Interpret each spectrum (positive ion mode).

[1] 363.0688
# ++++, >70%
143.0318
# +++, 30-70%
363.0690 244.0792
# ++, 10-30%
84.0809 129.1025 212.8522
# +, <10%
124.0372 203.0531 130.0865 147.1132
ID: Fragments with one fitting formula: 130.0865 C6H12NO2+, 129.1025 C6H13N2O+, 84.0809 C5H10N+. Elutes at 0.3 min.

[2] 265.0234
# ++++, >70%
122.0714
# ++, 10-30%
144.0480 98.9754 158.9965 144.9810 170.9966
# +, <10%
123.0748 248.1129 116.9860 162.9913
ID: Likely calcium adduct ion: CaC7H13O8+. A better scan would help confirm this. Elutes at 0.3 min.

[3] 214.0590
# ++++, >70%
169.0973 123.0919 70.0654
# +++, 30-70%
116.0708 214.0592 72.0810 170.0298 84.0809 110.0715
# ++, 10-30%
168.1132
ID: Ion formula probably C6H13KN3O3+. Elutes at 0.3 min.

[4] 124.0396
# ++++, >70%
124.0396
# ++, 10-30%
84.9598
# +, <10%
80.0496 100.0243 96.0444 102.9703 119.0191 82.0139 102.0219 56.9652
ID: The ion is C6H6NO2+. Elutes at 0.3 min.

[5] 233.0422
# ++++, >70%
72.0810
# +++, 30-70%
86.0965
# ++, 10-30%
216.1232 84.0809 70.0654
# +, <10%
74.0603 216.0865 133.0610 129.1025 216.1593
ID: Fragments with one fitting formula: 84.0809 C5H10N+, 74.0603 C3H8NO+, 72.0810 C4H10N+, 70.0654 C4H8N+. Elutes at 0.3 min.

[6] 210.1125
# ++++, >70%
110.0602 [C6H8NO+] 210.1128 [C11H16NO3+ precursor]
# +++, 30-70%
101.0598 [C5H9O2+] 141.0662 55.0547 [C4H7+] 149.0599 [C9H9O2+]
# ++, 10-30%
87.0441 [C4H7O2+] 96.0443 [C5H6NO+] 109.0761 194.0819 [C10H12NO3+]
ID: Ion C11H16NO3+, likely [M+H]+ of C11H15NO3; structure open. Elutes at 0.3 min.

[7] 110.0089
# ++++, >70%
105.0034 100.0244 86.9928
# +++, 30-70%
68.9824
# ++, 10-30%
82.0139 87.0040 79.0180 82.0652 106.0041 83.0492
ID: Likely magnesium adduct ion: MgC3H4NO2+. Elutes at 0.3 min.

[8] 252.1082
# ++++, >70%
110.0714 137.0462 116.0708 [C5H10NO2+]
# +++, 30-70%
234.0973 [C9H16NO6+] 118.0864 [C5H12NO2+] 216.0867 [C9H14NO5+] 235.1185 72.0811 [C4H10N+] 70.0654 [C4H8N+] 84.0809 [C5H10N+]
ID: Ion C9H18NO7+, likely [M+H]+ of C9H17NO7; structure open. Elutes at 0.3 min.
Possible structures for C9H17NO7 [M+H]+ (probability): CC(NC(C=O)C(O)C(O)C(O)CO)C(=O)O 14% | CC(OC(C(N)C=O)C(O)C(O)CO)C(=O)O 6% | N-(1-Deoxy-1-fructosyl)alanine, CC(NCC1(O)OC(CO)C(O)C1O)C(=O)O 3% | not listed 77%

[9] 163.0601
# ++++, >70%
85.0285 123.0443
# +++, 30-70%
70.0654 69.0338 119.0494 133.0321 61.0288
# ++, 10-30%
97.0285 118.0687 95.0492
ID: Fragments with one fitting formula: 97.0285 C5H5O2+, 95.0492 C6H7O+, 85.0285 C4H5O2+, 70.0654 C4H8N+, 69.0338 C4H5O+, 61.0288 C2H5O2+. Elutes at 0.3 min.

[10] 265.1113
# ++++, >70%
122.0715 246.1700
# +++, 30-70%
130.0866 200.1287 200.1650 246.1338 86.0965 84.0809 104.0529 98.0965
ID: Ion formula probably C12H17N4OS+. A better scan would help confirm this. Elutes at 0.3 min.

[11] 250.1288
# ++++, >70%
136.0621
# +++, 30-70%
232.1180 [C10H18NO5+] 186.1129 [C9H16NO3+] 74.0603 [C3H8NO+]
# ++, 10-30%
214.1076 [C10H16NO4+] 150.0585 72.0811 [C4H10N+] 204.1234 [C9H18NO4+] 86.0965 [C5H12N+] 84.0809 [C5H10N+]
ID: Ion C10H20NO6+, likely [M+H]+ of C10H19NO6; structure open. Class: Carboxylic acids and derivatives. Elutes at 0.4 min.
Possible structures for C10H19NO6 [M+H]+ (probability): CC(C)C(NCC(=O)C(O)C(O)CO)C(=O)O 20% | CC(C)C(NCC1(O)OCC(O)C1O)C(=O)O (in silico) 6% | not listed 74%

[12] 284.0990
# ++++, >70%
152.0569 [C5H6N5O+]
# ++, 10-30%
70.0655 [C4H8N+] 153.0409 [C5H5N4O2+]
# +, <10%
116.0708 [C5H10NO2+] 153.0603 141.1026 [C7H13N2O+] 84.0809 [C5H10N+] 136.0761 [C8H10NO+] 86.0966 169.0974 [C8H13N2O2+]
ID: Tentatively Guanosine, Nc1nc2c(ncn2C2OC(CO)C(O)C2O)c(=O)[nH]1 (C10H13N5O5, [M+H]+). Class: Purine nucleosides. Elutes at 0.4 min.
Possible structures for C10H13N5O5 [M+H]+ (probability): Guanosine, Nc1nc2c(ncn2C2OC(CO)C(O)C2O)c(=O)[nH]1 65% | not listed 35%

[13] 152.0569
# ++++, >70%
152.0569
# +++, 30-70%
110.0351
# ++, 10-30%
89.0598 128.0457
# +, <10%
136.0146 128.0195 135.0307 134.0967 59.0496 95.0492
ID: The ion is C5H6N5O+. Elutes at 0.4 min.

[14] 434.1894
# ++++, >70%
434.1893 [C17H32N5O4S2+ precursor] 72.0811 [C4H10N+]
# +++, 30-70%
169.0974 [C8H13N2O2+] 201.0699
# ++, 10-30%
127.0869 [C6H11N2O+] 217.1549 [C10H21N2O3+] 137.0462 70.0655 [C4H8N+] 86.0966 [C5H12N+] 84.0809 [C5H10N+]
ID: Ion C17H32N5O4S2+, likely [M+H]+ of C17H31N5O4S2; structure open. A better scan would help confirm this. Elutes at 0.4 min.

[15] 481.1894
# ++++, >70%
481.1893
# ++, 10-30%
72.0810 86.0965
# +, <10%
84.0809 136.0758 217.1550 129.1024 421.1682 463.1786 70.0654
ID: Losses from the precursor: H2O to 463.1786, C2H4O2 to 421.1682. Fragments with one fitting formula: 136.0758 C8H10NO+, 129.1024 C6H13N2O+, 86.0965 C5H12N+, 84.0809 C5H10N+, 72.0810 C4H10N+, 70.0654 C4H8N+. Candidate ion formulas, none certain: C16H29N6O11+, score 0.13. Elutes at 0.4 min.

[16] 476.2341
# ++++, >70%
143.0705 [C7H11O3+]
# +++, 30-70%
113.0598 [C6H9O2+] 97.0285 [C5H5O2+] 85.0285 [C4H5O2+] 185.0812 [C9H13O4+]
# ++, 10-30%
101.0598 [C5H9O2+] 155.0704 [C8H11O3+] 87.0441 [C4H7O2+] 203.0919 [C9H15O5+]
# +, <10%
161.0808 [C7H13O4+]
ID: Ion C18H38NO13+, likely [M+NH4]+ of C18H34O13; structure open. Elutes at 0.5 min.

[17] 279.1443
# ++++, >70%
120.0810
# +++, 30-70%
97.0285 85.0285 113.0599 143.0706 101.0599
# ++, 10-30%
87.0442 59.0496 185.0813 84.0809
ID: Fragments with one fitting formula: 143.0706 C7H11O3+, 120.0810 C8H10N+, 113.0599 C6H9O2+, 101.0599 C5H9O2+, 87.0442 C4H7O2+, 85.0285 C4H5O2+, 84.0809 C5H10N+, 59.0496 C3H7O+. Elutes at 0.5 min.

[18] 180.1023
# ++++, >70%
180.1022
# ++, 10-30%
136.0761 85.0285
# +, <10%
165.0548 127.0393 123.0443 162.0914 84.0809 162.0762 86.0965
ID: Losses from the precursor: H2O to 162.0914. Fragments with one fitting formula: 136.0761 C8H10NO+, 123.0443 C7H7O2+, 86.0965 C5H12N+, 85.0285 C4H5O2+, 84.0809 C5H10N+. Elutes at 0.5 min.

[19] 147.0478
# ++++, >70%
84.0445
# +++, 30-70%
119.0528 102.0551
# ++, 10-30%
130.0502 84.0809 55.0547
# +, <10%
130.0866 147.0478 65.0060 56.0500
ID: Losses from the precursor: CO to 119.0528. Fragments with one fitting formula: 84.0445 C4H6NO+, 55.0547 C4H7+. Elutes at 0.5 min.

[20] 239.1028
# ++++, >70%
136.0761 [C8H10NO+]
# +++, 30-70%
182.0816 [C9H12NO3+] 165.0548 [C9H9O3+] 122.0603 [C7H8NO+] 101.0598 [C5H9O2+] 193.0979 [C10H13N2O2+]
# ++, 10-30%
222.1126 140.0346 [C6H6NO3+] 110.0602 [C6H8NO+] 239.1023 [C11H15N2O4+ precursor]
ID: [M+H]+ of C11H14N2O4; probably Gly-Tyr, NCC(=O)NC(Cc1ccc(O)cc1)C(=O)O or a near isomer. Class: Carboxylic acids and derivatives. Elutes at 0.5 min.
Possible structures for C11H14N2O4 [M+H]+ (probability): Gly-Tyr, NCC(=O)NC(Cc1ccc(O)cc1)C(=O)O 48% | not listed 52%

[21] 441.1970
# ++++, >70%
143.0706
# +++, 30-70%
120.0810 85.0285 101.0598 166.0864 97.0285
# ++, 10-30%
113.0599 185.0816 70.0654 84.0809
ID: Fragments with one fitting formula: 143.0706 C7H11O3+, 120.0810 C8H10N+, 113.0599 C6H9O2+, 101.0598 C5H9O2+, 97.0285 C5H5O2+, 85.0285 C4H5O2+, 84.0809 C5H10N+, 70.0654 C4H8N+. Elutes at 0.5 min.

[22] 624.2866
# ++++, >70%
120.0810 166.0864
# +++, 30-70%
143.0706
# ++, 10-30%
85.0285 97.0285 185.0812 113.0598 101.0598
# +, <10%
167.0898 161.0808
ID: Fragments with one fitting formula: 143.0706 C7H11O3+, 120.0810 C8H10N+, 113.0598 C6H9O2+, 101.0598 C5H9O2+, 97.0285 C5H5O2+, 85.0285 C4H5O2+. Elutes at 0.5 min.

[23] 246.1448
# ++++, >70%
212.0920 166.0864 [C9H12NO2+]
# +++, 30-70%
141.1026 [C7H13N2O+] 187.1081 [C8H15N2O3+] 86.0965 [C5H12N+] 87.0553 [C3H7N2O+] 229.1183 [C10H17N2O4+] 200.1398 [C9H18N3O2+]
# ++, 10-30%
132.1022 [C6H14NO2+] 116.0708 [C5H10NO2+]
ID: Ion C10H20N3O4+, likely [M+H]+ of C10H19N3O4; structure open. Class: Carboxylic acids and derivatives. Elutes at 0.5 min.
Possible structures for C10H19N3O4 [M+H]+ (probability): Asparaginyl-Isoleucine, CCC(C)C(NC(=O)C(N)CC(N)=O)C(=O)O 11% | Asn-Leu, CC(C)CC(NC(=O)C(N)CC(N)=O)C(=O)O 5% | not listed 84%

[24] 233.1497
# ++++, >70%
74.0603 [C3H8NO+]
# +++, 30-70%
132.1022 [C6H14NO2+]
# ++, 10-30%
86.0965 [C5H12N+] 187.1445 [C9H19N2O2+] 233.1497 [C10H21N2O4+ precursor]
# +, <10%
56.0500 [C3H6N+] 101.0711 [C4H9N2O+] 215.1391 [C10H19N2O3+] 75.0636 58.0656
ID: Ion C10H21N2O4+, likely [M+H]+ of C10H20N2O4; structure open. Class: Carboxylic acids and derivatives. Elutes at 0.5 min.
Possible structures for C10H20N2O4 [M+H]+ (probability): Threonylleucine, CC(C)CC(NC(=O)C(N)C(C)O)C(=O)O 30% | Thr-Ile, CCC(C)C(NC(=O)C(N)C(C)O)C(=O)O 10% | not listed 60%

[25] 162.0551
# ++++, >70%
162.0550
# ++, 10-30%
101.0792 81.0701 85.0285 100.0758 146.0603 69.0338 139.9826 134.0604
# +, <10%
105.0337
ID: Ion formula probably C9H8NO2+. Elutes at 0.5 min.

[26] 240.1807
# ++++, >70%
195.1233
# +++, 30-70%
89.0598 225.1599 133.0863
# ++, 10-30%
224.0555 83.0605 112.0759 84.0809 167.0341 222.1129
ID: The ion is C10H26NO5+. A better scan would help confirm this. Elutes at 0.6 min.

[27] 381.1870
# ++++, >70%
261.1447 [C11H21N2O5+] 219.1341 [C9H19N2O4+] 116.0708 [C5H10NO2+] 243.1341 [C11H19N2O4+]
# +++, 30-70%
297.1447 [C14H21N2O5+] 74.0603 [C3H8NO+] 72.0811 [C4H10N+] 118.0865 [C5H12NO2+] 98.0601 [C5H8NO+] 120.0811 [C8H10N+]
ID: Ion C15H29N2O9+, likely [M+H]+ of C15H28N2O9; structure open. Elutes at 0.6 min.

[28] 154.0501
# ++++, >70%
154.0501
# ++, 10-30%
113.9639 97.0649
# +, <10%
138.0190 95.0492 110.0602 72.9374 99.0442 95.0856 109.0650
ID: Ion formula probably C7H8NO3+. Elutes at 0.6 min.

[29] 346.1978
# ++++, >70%
86.0965 [C5H12N+]
# +++, 30-70%
185.1653 [C10H21N2O+] 72.0811 [C4H10N+] 201.1239 [C9H17N2O3+] 186.1129 [C9H16NO3+]
# ++, 10-30%
213.1600 [C11H21N2O2+] 293.1498 [C15H21N2O4+]
# +, <10%
311.1602 [C15H23N2O5+] 116.0708 [C5H10NO2+] 204.1234 [C9H18NO4+]
ID: Ion C15H28N3O6+, likely [M+H]+ of C15H27N3O6; structure open. Class: Polypeptides. Elutes at 0.6 min.
Possible structures for C15H27N3O6 [M+H]+ (probability): Val-Leu-Asp, CC(C)CC(NC(=O)C(N)C(C)C)C(=O)NC(CC(=O)O)C(=O)O 11% | Val-Ile-Asp, CCC(C)C(NC(=O)C(N)C(C)C)C(=O)NC(CC(=O)O)C(=O)O 5% | Leu-Val-Asp, CC(C)CC(N)C(=O)NC(C(=O)NC(CC(=O)O)C(=O)O)C(C)C 3% | not listed 81%

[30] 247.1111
# ++++, >70%
116.0708 [C5H10NO2+] 104.0529 [C4H10NS+]
# +++, 30-70%
56.0500 [C3H6N+]
# ++, 10-30%
86.0965 [C5H12N+] 70.0655 [C4H8N+] 247.1108 [C10H19N2O3S+ precursor] 212.0921 132.1022 [C6H14NO2+] 166.0864 [C9H12NO2+] 72.0811 [C4H10N+]
ID: [M+H]+ of C10H18N2O3S; probably Methionylproline, CSCCC(N)C(=O)N1CCCC1C(=O)O or a near isomer. Class: Carboxylic acids and derivatives. Elutes at 0.6 min.
Possible structures for C10H18N2O3S [M+H]+ (probability): Methionylproline, CSCCC(N)C(=O)N1CCCC1C(=O)O 73% | not listed 27%

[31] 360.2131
# ++++, >70%
86.0965 [C5H12N+]
# +++, 30-70%
185.1653 [C10H21N2O+] 129.1025 [C6H13N2O+] 72.0811 [C4H10N+]
# ++, 10-30%
84.0809 [C5H10N+] 213.1601 [C11H21N2O2+] 148.0607 [C5H10NO4+]
# +, <10%
186.1688 247.1291 [C10H19N2O5+] 130.1059
ID: [M+H]+ of C16H29N3O6; a weak lead is Leu-Val-Glu, CC(C)CC(N)C(=O)NC(C(=O)NC(CCC(=O)O)C(=O)O)C(C)C or something close to it. Class: Polypeptides. Elutes at 0.6 min.
Possible structures for C16H29N3O6 [M+H]+ (probability): Val-Ile-Glu, CCC(C)C(NC(=O)C(N)C(C)C)C(=O)NC(CCC(=O)O)C(=O)O 6% | Leu-Val-Glu, CC(C)CC(N)C(=O)NC(C(=O)NC(CCC(=O)O)C(=O)O)C(C)C 4% | Ile-Val-Glu, CCC(C)C(N)C(=O)NC(C(=O)NC(CCC(=O)O)C(=O)O)C(C)C 4% | not listed 86%

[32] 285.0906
# ++++, >70%
56.0500 [C3H6N+] 188.0710 [C11H10NO2+]
# +++, 30-70%
208.0608 [C10H10NO4+] 250.0711 116.0708 [C5H10NO2+]
# ++, 10-30%
180.0658 [C9H10NO3+] 146.0603 [C9H8NO+] 225.0872 [C10H13N2O4+] 232.0605 182.0816 [C9H12NO3+]
ID: Ion formula probably C12H17N2O4S+. Elutes at 0.6 min.
Possible structures for C12H16N2O4S [M+H]+ (probability): cysteyltyrosine, NC(CS)C(=O)NC(Cc1ccc(O)cc1)C(=O)O 10% | not listed 90%

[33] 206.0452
# ++++, >70%
108.0445 [C6H6NO+]
# ++, 10-30%
206.0451 [C10H8NO4+ precursor] 178.0501 [C9H8NO3+] 80.0497 160.0393 [C9H6NO2+]
# +, <10%
137.0461 109.0479 162.0550 [C9H8NO2+] 100.0757 71.0494
ID: Ion formula probably C10H8NO4+. Elutes at 0.7 min.
Possible structures for C10H7NO4 [M+H]+ (probability): N#CCC12C=CC(O1)C1C(=O)OC(=O)C12 5% | 7-amino-1,6-benzodioxocine-2,5-dione, Nc1cccc2c1OC(=O)C=CC(=O)O2 5% | not listed 90%

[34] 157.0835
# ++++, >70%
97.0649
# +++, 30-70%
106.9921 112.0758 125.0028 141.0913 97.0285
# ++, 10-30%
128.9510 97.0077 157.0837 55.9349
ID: Fragments with one fitting formula: 112.0758 C6H10NO+, 97.0285 C5H5O2+. Elutes at 0.7 min.

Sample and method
Sample origin: Homo sapiens
Instrument: Q Exactive
Study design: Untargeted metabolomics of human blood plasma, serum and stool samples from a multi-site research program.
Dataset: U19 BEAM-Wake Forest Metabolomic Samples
